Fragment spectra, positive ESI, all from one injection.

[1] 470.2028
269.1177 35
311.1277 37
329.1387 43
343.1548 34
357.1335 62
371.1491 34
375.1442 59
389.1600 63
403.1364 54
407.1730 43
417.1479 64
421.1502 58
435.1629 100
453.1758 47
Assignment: Likely formula C22H28O10 ([M+NH4]+, ion C22H32NO10+). (p = 0.98). tR 340 s.
Annotated peaks: 453.1758: C22H29O10+ (loss of NH3); 421.1502: C21H25O9+ (loss of CH7NO); 389.1600: C21H25O7+ (loss of CH7NO3); 375.1442: C20H23O7+ (loss of C2H9NO3); 371.1491: C21H23O6+ (loss of CH9NO4); 357.1335: C20H21O6+ (loss of C2H11NO4); 343.1548: C20H23O5+ (loss of C2H9NO5); 329.1387: C19H21O5+ (loss of C3H11NO5); 311.1277: C19H19O4+ (loss of C3H13NO6)

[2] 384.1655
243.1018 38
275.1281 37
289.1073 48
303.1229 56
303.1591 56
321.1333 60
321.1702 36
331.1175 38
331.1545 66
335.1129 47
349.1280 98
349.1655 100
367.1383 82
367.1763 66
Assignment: Likely formula C18H22O8 ([M+NH4]+, ion C18H26NO8+). (p = 0.99). tR 331 s.
Annotated peaks: 367.1383: C18H23O8+ (loss of NH3); 349.1280: C18H21O7+ (loss of H2O + NH3); 335.1129: C17H19O7+ (loss of CH7NO); 331.1175: C18H19O6+ (loss of 2 H2O + NH3); 321.1333: C17H21O6+ (loss of CH5NO2); 303.1229: C17H19O5+ (loss of CH7NO3); 289.1073: C16H17O5+ (loss of C2H9NO3); 275.1281: C16H19O4+ (loss of C2H7NO4); 243.1018: C15H15O3+ (loss of C3H11NO5)

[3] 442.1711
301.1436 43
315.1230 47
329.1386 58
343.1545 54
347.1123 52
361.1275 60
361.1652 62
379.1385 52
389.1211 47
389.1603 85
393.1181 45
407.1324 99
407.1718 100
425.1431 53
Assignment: Likely formula C20H24O10 ([M+NH4]+, ion C20H28NO10+). (p = 0.97). tR 305 s.
Annotated peaks: 393.1181: C19H21O9+ (loss of CH7NO); 379.1385: C19H23O8+ (loss of CH5NO2); 347.1123: C18H19O7+ (loss of C2H9NO3); 329.1386: C19H21O5+ (loss of CH7NO5); 315.1230: C18H19O5+ (loss of C2H9NO5); 301.1436: C18H21O4+ (loss of C2H7NO6)

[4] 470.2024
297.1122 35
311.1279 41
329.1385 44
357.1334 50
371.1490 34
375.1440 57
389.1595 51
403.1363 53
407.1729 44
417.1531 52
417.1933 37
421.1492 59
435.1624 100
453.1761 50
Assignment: Likely formula C22H28O10 ([M+NH4]+, ion C22H32NO10+). (p = 0.97). tR 347 s.
Annotated peaks: 453.1761: C22H29O10+ (loss of NH3); 421.1492: C21H25O9+ (loss of CH7NO); 389.1595: C21H25O7+ (loss of CH7NO3); 375.1440: C20H23O7+ (loss of C2H9NO3); 371.1490: C21H23O6+ (loss of CH9NO4); 357.1334: C20H21O6+ (loss of C2H11NO4); 329.1385: C19H21O5+ (loss of C3H11NO5); 311.1279: C19H19O4+ (loss of C3H13NO6)

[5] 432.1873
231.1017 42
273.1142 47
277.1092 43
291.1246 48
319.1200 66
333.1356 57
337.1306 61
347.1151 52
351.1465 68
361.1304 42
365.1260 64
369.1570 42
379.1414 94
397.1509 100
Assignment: Best ion formula, uncertain: C19H30NO10+. Another ion of the same compound would help confirm this. tR 286 s.

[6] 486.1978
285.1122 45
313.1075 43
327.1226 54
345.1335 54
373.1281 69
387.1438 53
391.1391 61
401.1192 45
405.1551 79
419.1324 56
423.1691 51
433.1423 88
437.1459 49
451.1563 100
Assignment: The ion is C22H32NO11+. (p = 1.00). tR 300 s.
Annotated peaks: 437.1459: C21H25O10+ (loss of CH7NO); 405.1551: C21H25O8+ (loss of CH7NO3); 391.1391: C20H23O8+ (loss of C2H9NO3); 387.1438: C21H23O7+ (loss of CH9NO4); 373.1281: C20H21O7+ (loss of C2H11NO4); 345.1335: C19H21O6+ (loss of C3H11NO5); 327.1226: C19H19O5+ (loss of C3H13NO6)

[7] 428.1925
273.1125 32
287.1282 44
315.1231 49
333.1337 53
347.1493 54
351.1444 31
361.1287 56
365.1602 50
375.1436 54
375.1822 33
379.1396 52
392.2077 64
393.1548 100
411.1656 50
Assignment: Reads as metal adduct ion. (p = 0.69). tR 347 s.

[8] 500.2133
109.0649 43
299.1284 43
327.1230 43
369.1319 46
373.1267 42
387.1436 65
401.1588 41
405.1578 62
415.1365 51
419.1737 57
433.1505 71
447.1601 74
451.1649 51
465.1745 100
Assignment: The ion is C23H34NO11+. tR 338 s.

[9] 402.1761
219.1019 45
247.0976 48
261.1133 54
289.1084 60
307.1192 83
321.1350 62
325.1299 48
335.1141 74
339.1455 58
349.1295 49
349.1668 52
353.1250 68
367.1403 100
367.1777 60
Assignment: Likely formula C18H24O9 ([M+NH4]+, ion C18H28NO9+). tR 337 s.

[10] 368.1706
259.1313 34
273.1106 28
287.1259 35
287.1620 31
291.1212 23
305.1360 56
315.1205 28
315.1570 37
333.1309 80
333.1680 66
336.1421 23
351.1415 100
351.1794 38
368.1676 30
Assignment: The ion is C18H26NO7+. Another ion of the same compound would help confirm this. tR 345 s.

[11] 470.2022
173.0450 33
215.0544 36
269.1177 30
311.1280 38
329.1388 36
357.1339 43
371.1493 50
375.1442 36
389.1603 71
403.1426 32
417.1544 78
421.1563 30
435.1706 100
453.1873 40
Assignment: The ion is C22H32NO10+. (p = 0.99). tR 295 s.
Annotated peaks: 417.1544: C22H25O8+ (loss of 2 H2O + NH3); 389.1603: C21H25O7+ (loss of CH7NO3); 375.1442: C20H23O7+ (loss of C2H9NO3); 371.1493: C21H23O6+ (loss of CH9NO4); 357.1339: C20H21O6+ (loss of C2H11NO4); 329.1388: C19H21O5+ (loss of C3H11NO5); 311.1280: C19H19O4+ (loss of C3H13NO6); 215.0544: C9H11O6+; 173.0450: C7H9O5+

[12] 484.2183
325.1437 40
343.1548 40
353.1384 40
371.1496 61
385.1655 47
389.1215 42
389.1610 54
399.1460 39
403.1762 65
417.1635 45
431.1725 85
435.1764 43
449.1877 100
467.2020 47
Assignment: The ion is C23H34NO10+. tR 332 s.

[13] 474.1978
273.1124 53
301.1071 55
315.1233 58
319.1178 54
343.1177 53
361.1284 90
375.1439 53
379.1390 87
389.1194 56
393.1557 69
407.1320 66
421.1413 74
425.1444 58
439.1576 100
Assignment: Likely formula C21H28O11 ([M+NH4]+, ion C21H32NO11+). (p = 0.90). tR 320 s.
Annotated peaks: 425.1444: C20H25O10+ (loss of CH7NO); 393.1557: C20H25O8+ (loss of CH7NO3); 379.1390: C19H23O8+ (loss of C2H9NO3); 375.1439: C20H23O7+ (loss of CH9NO4); 361.1284: C19H21O7+ (loss of C2H11NO4); 343.1177: C19H19O6+ (loss of C2H13NO5); 315.1233: C18H19O5+ (loss of C3H13NO6)

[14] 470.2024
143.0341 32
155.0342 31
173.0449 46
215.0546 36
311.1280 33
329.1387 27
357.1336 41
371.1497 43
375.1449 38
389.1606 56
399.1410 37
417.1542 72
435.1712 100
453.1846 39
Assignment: The ion is C22H32NO10+. (p = 0.97). tR 289 s.
Annotated peaks: 417.1542: C22H25O8+ (loss of 2 H2O + NH3); 389.1606: C21H25O7+ (loss of CH7NO3); 375.1449: C20H23O7+ (loss of C2H9NO3); 371.1497: C21H23O6+ (loss of CH9NO4); 357.1336: C20H21O6+ (loss of C2H11NO4); 329.1387: C19H21O5+ (loss of C3H11NO5); 311.1280: C19H19O4+ (loss of C3H13NO6); 215.0546: C9H11O6+; 173.0449: C7H9O5+; 155.0342: C7H7O4+; 143.0341: C6H7O4+

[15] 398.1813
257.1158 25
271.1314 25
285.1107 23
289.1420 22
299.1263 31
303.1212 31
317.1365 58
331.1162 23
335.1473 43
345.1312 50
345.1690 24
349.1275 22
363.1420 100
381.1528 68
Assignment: The ion is C19H28NO8+. This scan alone may not settle the call. tR 299 s.

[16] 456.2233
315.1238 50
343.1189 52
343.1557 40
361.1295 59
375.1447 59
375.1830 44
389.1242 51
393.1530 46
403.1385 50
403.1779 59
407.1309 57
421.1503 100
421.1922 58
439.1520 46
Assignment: Likely formula C22H30O9 ([M+NH4]+, ion C22H34NO9+). tR 334 s.

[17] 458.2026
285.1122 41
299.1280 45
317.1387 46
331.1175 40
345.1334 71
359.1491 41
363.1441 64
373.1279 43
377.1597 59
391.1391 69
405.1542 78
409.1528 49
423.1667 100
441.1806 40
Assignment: Likely formula C21H28O10 ([M+NH4]+, ion C21H32NO10+). (p = 0.97). tR 328 s.
Annotated peaks: 405.1542: C21H25O8+ (loss of 2 H2O + NH3); 391.1391: C20H23O8+ (loss of CH9NO2); 377.1597: C20H25O7+ (loss of CH7NO3); 373.1279: C20H21O7+ (loss of CH11NO3); 363.1441: C19H23O7+ (loss of C2H9NO3); 359.1491: C20H23O6+ (loss of CH9NO4); 345.1334: C19H21O6+ (loss of C2H11NO4); 331.1175: C18H19O6+ (loss of C3H13NO4); 317.1387: C18H21O5+ (loss of C3H11NO5); 299.1280: C18H19O4+ (loss of C3H13NO6)

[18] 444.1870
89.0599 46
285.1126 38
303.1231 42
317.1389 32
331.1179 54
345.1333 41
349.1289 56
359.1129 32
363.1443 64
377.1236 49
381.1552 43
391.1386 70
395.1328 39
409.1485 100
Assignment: Likely formula C20H26O10 ([M+NH4]+, ion C20H30NO10+). (p = 0.98). tR 296 s.
Annotated peaks: 391.1386: C20H23O8+ (loss of 2 H2O + NH3); 381.1552: C19H25O8+ (loss of CH5NO2); 377.1236: C19H21O8+ (loss of CH9NO2); 363.1443: C19H23O7+ (loss of CH7NO3); 359.1129: C19H19O7+ (loss of CH11NO3); 349.1289: C18H21O7+ (loss of C2H9NO3); 345.1333: C19H21O6+ (loss of CH9NO4); 331.1179: C18H19O6+ (loss of C2H11NO4); 317.1389: C18H21O5+ (loss of C2H9NO5); 303.1231: C17H19O5+ (loss of C3H11NO5); 285.1126: C17H17O4+ (loss of C3H13NO6); 89.0599: C4H9O2+

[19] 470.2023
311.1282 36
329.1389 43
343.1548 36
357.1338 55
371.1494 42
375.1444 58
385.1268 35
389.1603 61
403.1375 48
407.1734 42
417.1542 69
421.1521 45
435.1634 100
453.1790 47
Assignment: The ion is C22H32NO10+. (p = 1.00). tR 333 s.
Annotated peaks: 417.1542: C22H25O8+ (loss of 2 H2O + NH3); 389.1603: C21H25O7+ (loss of CH7NO3); 375.1444: C20H23O7+ (loss of C2H9NO3); 371.1494: C21H23O6+ (loss of CH9NO4); 357.1338: C20H21O6+ (loss of C2H11NO4); 343.1548: C20H23O5+ (loss of C2H9NO5); 329.1389: C19H21O5+ (loss of C3H11NO5); 311.1282: C19H19O4+ (loss of C3H13NO6)

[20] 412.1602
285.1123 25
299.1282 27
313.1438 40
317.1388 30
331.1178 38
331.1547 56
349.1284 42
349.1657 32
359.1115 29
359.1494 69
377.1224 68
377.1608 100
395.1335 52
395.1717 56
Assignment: Likely formula C19H22O9 ([M+NH4]+, ion C19H26NO9+). (p = 0.89). tR 291 s.
Annotated peaks: 395.1335: C19H23O9+ (loss of NH3); 349.1284: C18H21O7+ (loss of CH5NO2); 331.1178: C18H19O6+ (loss of CH7NO3); 317.1388: C18H21O5+ (loss of CH5NO4); 299.1282: C18H19O4+ (loss of CH7NO5); 285.1123: C17H17O4+ (loss of C2H9NO5)

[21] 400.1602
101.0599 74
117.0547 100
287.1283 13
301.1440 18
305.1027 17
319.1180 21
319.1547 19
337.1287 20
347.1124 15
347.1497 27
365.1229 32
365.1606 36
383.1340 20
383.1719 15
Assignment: Best ion formula, uncertain: C18H26NO9+. (p = 0.53). tR 292 s.
Annotated peaks: 383.1340: C18H23O9+ (loss of NH3); 365.1229: C18H21O8+ (loss of H2O + NH3); 347.1124: C18H19O7+ (loss of 2 H2O + NH3); 337.1287: C17H21O7+ (loss of CH5NO2); 319.1180: C17H19O6+ (loss of CH7NO3); 305.1027: C16H17O6+ (loss of C2H9NO3); 287.1283: C17H19O4+ (loss of CH7NO5); 117.0547: C5H9O3+; 101.0599: C5H9O2+

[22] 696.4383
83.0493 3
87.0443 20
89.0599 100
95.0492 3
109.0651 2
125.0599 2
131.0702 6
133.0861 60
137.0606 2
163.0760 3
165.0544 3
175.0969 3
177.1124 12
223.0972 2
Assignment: [M+NH4]+ of C30H62O16, probably HO-PEG15-OH, OCCOCCOCCOCCOCCOCCOCCOCCOCCOCCOCCOCCOCCOCCOCCO. Likely class: Organooxygen compounds. (p = 0.86). tR 284 s.
Structure candidates for C30H62O16 [M+NH4]+, most likely first: HO-PEG15-OH, OCCOCCOCCOCCOCCOCCOCCOCCOCCOCCOCCOCCOCCOCCOCCO, p=0.86; not listed, p=0.14
Annotated peaks: 177.1124: C8H17O4+ (*CCOCCOCCOCCO); 133.0861: C6H13O3+ (*CCOCCOCCO); 131.0702: C6H11O3+; 89.0599: C4H9O2+ (*CCOCCO); 87.0443: C4H7O2+

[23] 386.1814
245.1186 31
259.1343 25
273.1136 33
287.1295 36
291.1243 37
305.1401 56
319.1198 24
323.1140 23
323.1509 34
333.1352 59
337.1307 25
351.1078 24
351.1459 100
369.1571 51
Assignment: Likely formula C18H24O8 ([M+NH4]+, ion C18H28NO8+). tR 292 s.

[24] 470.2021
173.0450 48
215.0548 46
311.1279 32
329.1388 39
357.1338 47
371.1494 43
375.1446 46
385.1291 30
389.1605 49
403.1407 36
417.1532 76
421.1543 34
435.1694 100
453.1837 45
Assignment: Likely formula C22H28O10 ([M+NH4]+, ion C22H32NO10+). (p = 0.91). tR 301 s.
Annotated peaks: 389.1605: C21H25O7+ (loss of CH7NO3); 385.1291: C21H21O7+ (loss of CH11NO3); 375.1446: C20H23O7+ (loss of C2H9NO3); 371.1494: C21H23O6+ (loss of CH9NO4); 357.1338: C20H21O6+ (loss of C2H11NO4); 329.1388: C19H21O5+ (loss of C3H11NO5); 311.1279: C19H19O4+ (loss of C3H13NO6); 215.0548: C9H11O6+; 173.0450: C7H9O5+

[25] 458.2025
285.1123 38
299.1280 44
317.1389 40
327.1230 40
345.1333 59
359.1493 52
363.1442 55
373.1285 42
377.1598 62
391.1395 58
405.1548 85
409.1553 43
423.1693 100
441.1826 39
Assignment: Likely formula C21H28O10 ([M+NH4]+, ion C21H32NO10+). (p = 0.98). tR 309 s.
Annotated peaks: 405.1548: C21H25O8+ (loss of 2 H2O + NH3); 391.1395: C20H23O8+ (loss of CH9NO2); 377.1598: C20H25O7+ (loss of CH7NO3); 373.1285: C20H21O7+ (loss of CH11NO3); 363.1442: C19H23O7+ (loss of C2H9NO3); 359.1493: C20H23O6+ (loss of CH9NO4); 345.1333: C19H21O6+ (loss of C2H11NO4); 327.1230: C19H19O5+ (loss of C2H13NO5); 317.1389: C18H21O5+ (loss of C3H11NO5); 299.1280: C18H19O4+ (loss of C3H13NO6)

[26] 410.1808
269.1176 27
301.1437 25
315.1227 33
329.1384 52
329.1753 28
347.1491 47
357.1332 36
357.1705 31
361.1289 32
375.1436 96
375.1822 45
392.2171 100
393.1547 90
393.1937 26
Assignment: Likely formula C20H24O8 ([M+NH4]+, ion C20H28NO8+). (p = 0.96). tR 344 s.
Annotated peaks: 393.1547: C20H25O8+ (loss of NH3); 375.1436: C20H23O7+ (loss of H2O + NH3); 361.1289: C19H21O7+ (loss of CH7NO); 357.1332: C20H21O6+ (loss of 2 H2O + NH3); 347.1491: C19H23O6+ (loss of CH5NO2); 329.1384: C19H21O5+ (loss of CH7NO3); 315.1227: C18H19O5+ (loss of C2H9NO3); 301.1437: C18H21O4+ (loss of C2H7NO4); 269.1176: C17H17O3+ (loss of C3H11NO5)

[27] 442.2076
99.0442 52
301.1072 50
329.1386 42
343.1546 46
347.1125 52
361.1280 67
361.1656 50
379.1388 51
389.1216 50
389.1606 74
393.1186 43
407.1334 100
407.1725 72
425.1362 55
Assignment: Likely formula C21H28O9 ([M+NH4]+, ion C21H32NO9+). (p = 0.91). tR 291 s.
Annotated peaks: 389.1606: C21H25O7+ (loss of 2 H2O + NH3); 379.1388: C19H23O8+ (loss of C2H9NO); 361.1656: C20H25O6+ (loss of CH7NO3); 361.1280: C19H21O7+ (loss of C2H11NO2); 347.1125: C18H19O7+ (loss of C3H13NO2); 343.1546: C20H23O5+ (loss of CH9NO4); 329.1386: C19H21O5+ (loss of C2H11NO4); 99.0442: C5H7O2+

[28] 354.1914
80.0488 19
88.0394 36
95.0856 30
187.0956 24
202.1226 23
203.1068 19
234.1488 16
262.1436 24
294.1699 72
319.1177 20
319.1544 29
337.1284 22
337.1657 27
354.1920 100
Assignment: Likely formula C18H27NO6 ([M+H]+, ion C18H28NO6+). (p = 0.89). tR 319 s.
Structure candidates for C18H27NO6 [M+H]+, most likely first: COC(=O)CC1C(C(C)=CC=CC(C)C(=O)OC)CNC1C(=O)OC (in silico), p=0.14; not listed, p=0.86
Annotated peaks: 354.1920: C18H28NO6+ precursor; 337.1657: C18H25O6+ (loss of NH3); 319.1544: C18H23O5+ (loss of H2O + NH3); 294.1699: C16H24NO4+ (loss of C2H4O2); 262.1436: C15H20NO3+ (loss of C3H8O3); 234.1488: C14H20NO2+ (loss of C4H8O4); 203.1068: C13H15O2+ (loss of C5H13NO4); 202.1226: C13H16NO+ (loss of C5H12O5); 95.0856: C7H11+; 88.0394: C3H6NO2+; 80.0488: C5H6N+

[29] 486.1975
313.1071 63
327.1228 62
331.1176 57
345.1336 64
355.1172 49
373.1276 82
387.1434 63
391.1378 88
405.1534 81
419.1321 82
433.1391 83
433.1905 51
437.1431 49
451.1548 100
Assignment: The ion is C22H32NO11+. (p = 0.99). tR 317 s.
Annotated peaks: 387.1434: C21H23O7+ (loss of CH9NO4); 373.1276: C20H21O7+ (loss of C2H11NO4); 355.1172: C20H19O6+ (loss of C2H13NO5); 345.1336: C19H21O6+ (loss of C3H11NO5); 327.1228: C19H19O5+ (loss of C3H13NO6)

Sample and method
Source given for the study: Ocean Environmental Samples
Acquired on: Q Exactive
Study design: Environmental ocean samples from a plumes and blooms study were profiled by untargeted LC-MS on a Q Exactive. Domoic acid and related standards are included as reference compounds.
Sample metadata: method: Q Exactive LC-MS
Data set: 220420 PlumesBlooms EnvMetabOrbi
Tags: Ocean
Accession: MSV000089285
